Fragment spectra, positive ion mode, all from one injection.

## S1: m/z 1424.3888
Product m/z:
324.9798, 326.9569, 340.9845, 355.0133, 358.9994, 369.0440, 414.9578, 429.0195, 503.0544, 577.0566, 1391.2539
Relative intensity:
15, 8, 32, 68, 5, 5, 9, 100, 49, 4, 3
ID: Likely siloxane background ion. This scan alone may not settle the call. Confidence 0.93. It comes off at 26.6 min.

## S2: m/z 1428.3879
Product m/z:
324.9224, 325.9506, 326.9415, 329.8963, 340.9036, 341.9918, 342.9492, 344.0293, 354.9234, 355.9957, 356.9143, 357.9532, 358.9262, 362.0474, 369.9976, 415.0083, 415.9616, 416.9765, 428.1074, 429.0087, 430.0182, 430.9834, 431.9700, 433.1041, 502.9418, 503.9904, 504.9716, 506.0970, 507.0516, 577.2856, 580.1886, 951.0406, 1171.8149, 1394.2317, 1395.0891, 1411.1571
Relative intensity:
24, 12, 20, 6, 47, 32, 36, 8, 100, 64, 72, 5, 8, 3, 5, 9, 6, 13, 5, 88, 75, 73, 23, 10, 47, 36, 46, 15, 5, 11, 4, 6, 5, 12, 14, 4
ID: Likely siloxane background ion. This scan alone may not settle the call. Confidence 0.93. It comes off at 26.6 min.

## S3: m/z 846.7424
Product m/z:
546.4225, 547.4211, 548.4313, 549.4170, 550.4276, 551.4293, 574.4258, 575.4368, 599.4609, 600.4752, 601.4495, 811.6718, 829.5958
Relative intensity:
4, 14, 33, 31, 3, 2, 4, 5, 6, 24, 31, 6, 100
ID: Ion formula probably C53H98NO6+. What was isolated is the M+2 isotope of that ion. It comes off at 26.7 min.

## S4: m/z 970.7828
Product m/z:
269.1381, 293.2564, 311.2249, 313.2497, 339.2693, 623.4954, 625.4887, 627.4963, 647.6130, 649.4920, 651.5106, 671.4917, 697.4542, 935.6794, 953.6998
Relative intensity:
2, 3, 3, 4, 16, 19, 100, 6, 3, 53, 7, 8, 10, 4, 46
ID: Ion formula C63H104NO6+; adduct and structure open. It comes off at 26.7 min.

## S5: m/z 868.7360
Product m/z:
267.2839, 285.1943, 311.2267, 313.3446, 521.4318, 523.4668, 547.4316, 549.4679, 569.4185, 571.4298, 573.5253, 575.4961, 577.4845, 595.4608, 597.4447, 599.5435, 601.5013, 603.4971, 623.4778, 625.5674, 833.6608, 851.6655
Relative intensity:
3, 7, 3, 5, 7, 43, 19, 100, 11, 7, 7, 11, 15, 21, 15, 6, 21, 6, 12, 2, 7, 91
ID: Ion formula C55H98NO6+; adduct and structure open. It comes off at 26.7 min.

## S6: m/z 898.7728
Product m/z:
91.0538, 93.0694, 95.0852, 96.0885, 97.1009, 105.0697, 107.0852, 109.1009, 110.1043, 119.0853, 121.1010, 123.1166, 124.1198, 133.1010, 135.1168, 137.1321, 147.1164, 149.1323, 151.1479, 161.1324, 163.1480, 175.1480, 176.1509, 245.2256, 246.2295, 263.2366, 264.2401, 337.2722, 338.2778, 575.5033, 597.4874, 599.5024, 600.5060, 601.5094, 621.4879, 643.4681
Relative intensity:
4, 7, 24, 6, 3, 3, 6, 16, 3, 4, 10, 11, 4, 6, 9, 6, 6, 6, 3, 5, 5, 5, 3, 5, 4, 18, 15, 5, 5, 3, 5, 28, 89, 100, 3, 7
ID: Ion formula probably C57H102NO6+. What was isolated is the M+2 isotope of that ion. It comes off at 26.7 min.

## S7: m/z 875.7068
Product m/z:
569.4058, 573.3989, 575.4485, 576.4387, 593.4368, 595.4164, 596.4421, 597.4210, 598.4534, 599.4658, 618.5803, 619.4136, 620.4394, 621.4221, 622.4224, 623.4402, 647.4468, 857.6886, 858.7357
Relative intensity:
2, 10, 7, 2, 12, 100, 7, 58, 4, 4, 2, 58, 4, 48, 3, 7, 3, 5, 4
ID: Ion formula C55H96NaO6+; adduct and structure open. This ion alone may not settle the call. Much of the strong signal is not assigned to this ion. It comes off at 26.8 min.

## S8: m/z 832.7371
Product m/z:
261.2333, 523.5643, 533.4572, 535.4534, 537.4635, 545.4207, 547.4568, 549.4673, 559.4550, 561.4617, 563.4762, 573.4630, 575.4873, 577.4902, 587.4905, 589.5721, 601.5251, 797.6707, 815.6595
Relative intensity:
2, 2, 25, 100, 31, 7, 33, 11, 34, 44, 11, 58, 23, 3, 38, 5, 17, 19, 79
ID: Ion formula probably C52H98NO6+. Much of the strong signal is not assigned to this ion. It comes off at 26.9 min.

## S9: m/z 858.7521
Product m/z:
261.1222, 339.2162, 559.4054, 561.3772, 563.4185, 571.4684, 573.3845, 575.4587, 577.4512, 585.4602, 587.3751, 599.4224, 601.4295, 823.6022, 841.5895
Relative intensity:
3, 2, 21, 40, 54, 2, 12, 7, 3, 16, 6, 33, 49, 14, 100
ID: Ion formula probably C54H100NO6+. Much of the strong signal is not assigned to this ion. It comes off at 27.1 min.

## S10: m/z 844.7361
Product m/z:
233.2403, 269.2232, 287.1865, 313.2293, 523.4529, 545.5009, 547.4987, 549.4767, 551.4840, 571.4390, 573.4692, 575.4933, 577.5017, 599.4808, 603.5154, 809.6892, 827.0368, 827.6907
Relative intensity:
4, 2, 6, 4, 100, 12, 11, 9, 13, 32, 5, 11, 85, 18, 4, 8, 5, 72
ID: Ion formula probably C53H98NO6+. Much of the strong signal is not assigned to this ion. It comes off at 27.1 min.

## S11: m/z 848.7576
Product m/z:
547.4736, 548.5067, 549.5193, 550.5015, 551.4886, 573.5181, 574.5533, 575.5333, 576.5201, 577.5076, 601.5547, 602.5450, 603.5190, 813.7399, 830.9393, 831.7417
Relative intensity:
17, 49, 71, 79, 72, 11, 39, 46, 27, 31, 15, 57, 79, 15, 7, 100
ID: Ion formula probably C53H100NO6+. What was isolated is the M+2 isotope of that ion. It comes off at 27.1 min.

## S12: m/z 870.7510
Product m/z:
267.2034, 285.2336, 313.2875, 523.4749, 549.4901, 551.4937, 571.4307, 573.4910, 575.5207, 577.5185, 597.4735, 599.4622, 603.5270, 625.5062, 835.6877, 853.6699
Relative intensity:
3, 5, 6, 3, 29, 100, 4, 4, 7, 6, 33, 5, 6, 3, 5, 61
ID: Ion formula C55H100NO6+; adduct and structure open. It comes off at 27.1 min.

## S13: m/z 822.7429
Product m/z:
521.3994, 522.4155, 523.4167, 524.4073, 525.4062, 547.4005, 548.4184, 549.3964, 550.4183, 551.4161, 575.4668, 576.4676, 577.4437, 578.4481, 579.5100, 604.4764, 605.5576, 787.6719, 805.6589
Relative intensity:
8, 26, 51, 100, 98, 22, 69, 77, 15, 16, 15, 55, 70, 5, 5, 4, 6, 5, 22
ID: Ion formula probably C51H98NO6+. What was isolated is the M+2 isotope of that ion. It comes off at 27.2 min.

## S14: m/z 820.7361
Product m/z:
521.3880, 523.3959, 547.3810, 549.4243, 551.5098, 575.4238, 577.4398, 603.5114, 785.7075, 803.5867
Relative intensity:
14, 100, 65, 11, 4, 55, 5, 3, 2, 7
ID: Ion formula probably C51H98NO6+. This scan alone may not settle the call. Much of the strong signal is not assigned to this ion. It comes off at 27.2 min.

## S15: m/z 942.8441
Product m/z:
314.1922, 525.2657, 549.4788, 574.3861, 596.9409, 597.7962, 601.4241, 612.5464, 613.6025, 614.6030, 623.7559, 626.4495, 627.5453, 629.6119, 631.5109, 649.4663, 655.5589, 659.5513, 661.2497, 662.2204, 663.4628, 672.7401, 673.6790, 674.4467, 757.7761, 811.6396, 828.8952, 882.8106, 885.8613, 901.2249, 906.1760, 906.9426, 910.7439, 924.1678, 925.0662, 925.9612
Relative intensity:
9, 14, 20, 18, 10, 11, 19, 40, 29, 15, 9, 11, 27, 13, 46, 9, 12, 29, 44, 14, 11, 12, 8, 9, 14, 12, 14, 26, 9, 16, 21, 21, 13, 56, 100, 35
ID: Ion formula probably C60H112NO6+. It comes off at 27.3 min.

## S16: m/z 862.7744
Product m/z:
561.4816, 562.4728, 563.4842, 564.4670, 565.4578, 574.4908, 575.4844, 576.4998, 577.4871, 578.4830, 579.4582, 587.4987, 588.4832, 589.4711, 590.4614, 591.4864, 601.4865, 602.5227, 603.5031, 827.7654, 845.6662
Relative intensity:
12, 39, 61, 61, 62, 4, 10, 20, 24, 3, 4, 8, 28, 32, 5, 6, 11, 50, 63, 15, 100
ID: Ion formula C54H102NO6+; adduct and structure open. What was isolated is the M+2 isotope of that ion. It comes off at 27.4 min.

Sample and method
Organism or sample type: Homo sapiens
Acquired on: LTQ Velos ETD
Study design: Plasma lipidomics (LC-MS/MS) of people in a rare undiagnosed disease network, their relatives and a reference population without known metabolic disease. The design supports comparing patient and family samples against reference individuals, with blanks and NIST plasma QCs monitoring data quality.
Material: blood plasma
Method: LC-MS/MS lipidomics positive mode
Clinical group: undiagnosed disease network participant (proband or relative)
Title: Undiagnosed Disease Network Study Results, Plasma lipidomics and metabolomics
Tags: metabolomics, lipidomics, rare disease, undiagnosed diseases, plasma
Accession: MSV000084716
